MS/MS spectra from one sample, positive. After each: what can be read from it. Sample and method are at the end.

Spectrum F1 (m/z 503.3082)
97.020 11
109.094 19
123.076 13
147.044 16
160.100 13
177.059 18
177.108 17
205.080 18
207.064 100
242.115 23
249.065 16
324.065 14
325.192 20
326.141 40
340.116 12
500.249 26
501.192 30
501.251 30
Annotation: Tentative composition C22H47O12+. A better scan would help confirm this. Some main peaks are unassigned, so the spectrum may be mixed. RT = 2.1 min

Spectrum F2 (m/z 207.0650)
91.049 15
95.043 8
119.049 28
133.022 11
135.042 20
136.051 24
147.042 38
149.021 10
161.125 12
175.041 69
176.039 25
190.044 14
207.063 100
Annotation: Ion formula C11H11O4+; adduct and structure open. A better scan would help confirm this. RT = 2.8 min

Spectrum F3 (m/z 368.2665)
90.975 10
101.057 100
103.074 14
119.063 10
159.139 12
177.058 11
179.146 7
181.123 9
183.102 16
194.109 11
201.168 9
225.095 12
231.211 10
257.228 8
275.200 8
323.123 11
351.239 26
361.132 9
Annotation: Tentative formulas, best first: C23H34N3O+ (score 0.33, explains 53%). Mass differences fit NH3 to 351.239. Low-mass fragments fit 159.139 C9H19O2+. RT = 4.2 min

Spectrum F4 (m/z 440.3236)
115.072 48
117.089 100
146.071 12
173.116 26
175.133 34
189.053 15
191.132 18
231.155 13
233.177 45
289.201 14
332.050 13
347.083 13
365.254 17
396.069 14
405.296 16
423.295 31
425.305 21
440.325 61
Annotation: Mass differences fit NH3 to 423.295. RT = 4.4 min

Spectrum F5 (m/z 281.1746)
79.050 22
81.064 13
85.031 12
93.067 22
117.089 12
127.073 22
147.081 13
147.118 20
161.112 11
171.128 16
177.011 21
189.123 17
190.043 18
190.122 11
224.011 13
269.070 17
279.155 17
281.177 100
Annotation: Tentative composition C16H25O4+. A better scan would help confirm this. Some main peaks are unassigned, so the spectrum may be mixed. RT = 4.6 min

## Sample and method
Species: Citrus sinensis
MS platform: maXis 4G
Run details: extract: ethanol (100%); material: leaf
Study: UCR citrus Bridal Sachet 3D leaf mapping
